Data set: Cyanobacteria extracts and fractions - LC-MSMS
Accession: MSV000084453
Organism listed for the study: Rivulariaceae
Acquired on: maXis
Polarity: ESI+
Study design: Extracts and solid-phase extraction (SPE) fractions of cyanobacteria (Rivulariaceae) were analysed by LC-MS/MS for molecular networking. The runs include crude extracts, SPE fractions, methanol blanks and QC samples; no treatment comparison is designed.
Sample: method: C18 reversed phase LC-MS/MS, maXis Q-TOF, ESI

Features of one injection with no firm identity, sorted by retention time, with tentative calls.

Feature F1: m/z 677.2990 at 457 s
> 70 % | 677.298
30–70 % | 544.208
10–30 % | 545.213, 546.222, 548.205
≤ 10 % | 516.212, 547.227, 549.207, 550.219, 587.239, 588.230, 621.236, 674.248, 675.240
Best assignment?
Candidate ion formulas, none certain: C33H45N2O13+ 0.13.

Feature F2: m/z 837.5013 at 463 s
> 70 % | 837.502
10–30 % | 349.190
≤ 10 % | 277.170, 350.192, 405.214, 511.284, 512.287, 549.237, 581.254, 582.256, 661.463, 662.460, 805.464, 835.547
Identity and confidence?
Neutral losses: CH4O to 805.464, C6H8O6 to 661.463.

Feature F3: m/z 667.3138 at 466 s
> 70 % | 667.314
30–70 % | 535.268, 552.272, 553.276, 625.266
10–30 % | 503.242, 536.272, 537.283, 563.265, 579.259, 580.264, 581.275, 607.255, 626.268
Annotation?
Neutral losses: C5H8O4 to 535.268. Candidate ion formulas, none certain: C37H47O11+ 0.72; C35H48NaO11+ 0.16. Top candidate: [M+H]+ of C37H46O11. If C37H47O11+: main product ions: 625.266 C34H41O11+, 607.255 C34H39O10+, 581.275 C33H41O9+, 579.259 C33H39O9+, 563.265 C33H39O8+, 553.276 C32H41O8+, 537.283 C32H41O7+, 535.268 C32H39O7+, 503.242 C31H35O6+.

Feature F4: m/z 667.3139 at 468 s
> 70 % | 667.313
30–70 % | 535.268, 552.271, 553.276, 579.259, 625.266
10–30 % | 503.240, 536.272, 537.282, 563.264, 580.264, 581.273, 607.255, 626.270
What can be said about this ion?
Neutral losses: C5H8O4 to 535.268. Candidate ion formulas, none certain: C37H47O11+ 0.73. Top candidate: [M+H]+ of C37H46O11. If C37H47O11+: peaks explained: 625.266 C34H41O11+, 607.255 C34H39O10+, 581.273 C33H41O9+, 579.259 C33H39O9+, 563.264 C33H39O8+, 553.276 C32H41O8+, 537.282 C32H41O7+, 535.268 C32H39O7+, 503.240 C31H35O6+.

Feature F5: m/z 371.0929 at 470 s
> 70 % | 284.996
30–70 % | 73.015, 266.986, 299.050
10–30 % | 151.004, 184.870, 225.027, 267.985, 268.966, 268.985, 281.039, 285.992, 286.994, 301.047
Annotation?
Likely iron adduct ion: FeC14H23N2O6+. This scan alone may not settle the call. Estimated probability 0.72.

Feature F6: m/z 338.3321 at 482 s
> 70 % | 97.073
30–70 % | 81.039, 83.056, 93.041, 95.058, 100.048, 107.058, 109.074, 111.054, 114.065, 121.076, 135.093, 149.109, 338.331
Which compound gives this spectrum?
Unassigned.

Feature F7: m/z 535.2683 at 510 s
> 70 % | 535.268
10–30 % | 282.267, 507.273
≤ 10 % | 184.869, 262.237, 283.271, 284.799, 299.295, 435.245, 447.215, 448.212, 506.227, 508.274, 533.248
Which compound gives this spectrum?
Candidate ion formulas, none certain: C27H39N2O9+ 0.16.

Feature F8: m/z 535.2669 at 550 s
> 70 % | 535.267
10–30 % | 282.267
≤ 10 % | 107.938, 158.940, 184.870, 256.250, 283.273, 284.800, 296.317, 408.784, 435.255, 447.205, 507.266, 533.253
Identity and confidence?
Neutral losses: CO to 507.266. Candidate ion formulas, none certain: C25H40N2NaO9+ 0.08.

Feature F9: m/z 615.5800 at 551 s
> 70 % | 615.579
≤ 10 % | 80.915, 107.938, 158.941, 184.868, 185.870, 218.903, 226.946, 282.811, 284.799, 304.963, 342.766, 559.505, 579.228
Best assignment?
Reads as inorganic or metal-containing ion. This scan alone may not settle the call. Estimated probability 0.78.

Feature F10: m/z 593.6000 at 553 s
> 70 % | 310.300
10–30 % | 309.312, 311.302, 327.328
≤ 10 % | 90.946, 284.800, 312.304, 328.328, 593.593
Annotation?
Candidate ion formulas, none certain: C38H77N2O2+ 0.40.

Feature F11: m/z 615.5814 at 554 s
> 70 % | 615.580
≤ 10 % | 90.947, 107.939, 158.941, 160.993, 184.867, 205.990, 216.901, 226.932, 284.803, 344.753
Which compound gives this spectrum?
Reads as inorganic or metal-containing ion. This scan alone may not settle the call. Estimated probability 0.78.

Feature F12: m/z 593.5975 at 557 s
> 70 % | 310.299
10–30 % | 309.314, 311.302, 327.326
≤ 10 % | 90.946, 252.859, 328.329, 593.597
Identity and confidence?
Candidate ion formulas, none certain: C38H77N2O2+ 0.20.

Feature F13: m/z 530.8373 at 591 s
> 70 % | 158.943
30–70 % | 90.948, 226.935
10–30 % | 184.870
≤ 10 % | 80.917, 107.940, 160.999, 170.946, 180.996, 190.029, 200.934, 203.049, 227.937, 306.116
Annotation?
Reads as inorganic or metal-containing ion. Estimated probability 0.80.

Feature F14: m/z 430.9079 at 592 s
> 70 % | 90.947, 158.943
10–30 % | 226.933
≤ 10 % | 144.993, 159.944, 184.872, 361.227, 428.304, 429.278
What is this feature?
Reads as inorganic or metal-containing ion. Estimated probability 0.80.

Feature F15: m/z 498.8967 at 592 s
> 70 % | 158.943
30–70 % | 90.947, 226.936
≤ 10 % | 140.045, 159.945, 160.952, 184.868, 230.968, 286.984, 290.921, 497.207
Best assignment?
Reads as inorganic or metal-containing ion. Estimated probability 0.80.
